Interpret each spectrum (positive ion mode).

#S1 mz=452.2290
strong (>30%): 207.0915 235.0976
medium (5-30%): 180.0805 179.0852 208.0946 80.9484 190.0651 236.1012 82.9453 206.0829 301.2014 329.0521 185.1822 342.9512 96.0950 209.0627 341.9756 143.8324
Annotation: Ion formula probably C24H30N5O4+. This ion alone may not settle the call. Estimated probability 0.64. RT 3.7 min.

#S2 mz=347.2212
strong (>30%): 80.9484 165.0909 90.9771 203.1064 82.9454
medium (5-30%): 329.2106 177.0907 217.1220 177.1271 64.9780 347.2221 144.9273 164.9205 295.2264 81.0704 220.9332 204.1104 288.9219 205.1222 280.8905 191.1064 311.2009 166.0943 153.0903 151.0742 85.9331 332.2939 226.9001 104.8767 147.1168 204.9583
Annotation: Neutral losses: H2O to 329.2106. C21H31O4+; most likely C21H30O4 as [M+H]+. No structure assigned. RT 4.0 min.

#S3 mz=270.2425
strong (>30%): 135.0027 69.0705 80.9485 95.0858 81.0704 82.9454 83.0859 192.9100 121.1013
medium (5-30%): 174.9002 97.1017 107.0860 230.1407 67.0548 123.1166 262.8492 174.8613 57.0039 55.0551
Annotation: Fragment formulas: 121.1013 C9H13+, 97.1017 C7H13+, 95.0858 C7H11+, 83.0859 C6H11+, 81.0704 C6H9+, 69.0705 C5H9+. Ion formula C16H32NO2+; adduct and structure open. Much of the strong signal is not assigned to this ion. RT 5.0 min.

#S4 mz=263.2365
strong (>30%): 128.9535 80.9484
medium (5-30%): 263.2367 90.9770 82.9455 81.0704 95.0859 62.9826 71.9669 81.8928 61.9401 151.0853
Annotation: Likely inorganic or metal-containing ion. Estimated probability 0.80. RT 5.6 min.

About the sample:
Organism: Homo sapiens
MS platform: Q Exactive
Material: blood plasma
Dataset: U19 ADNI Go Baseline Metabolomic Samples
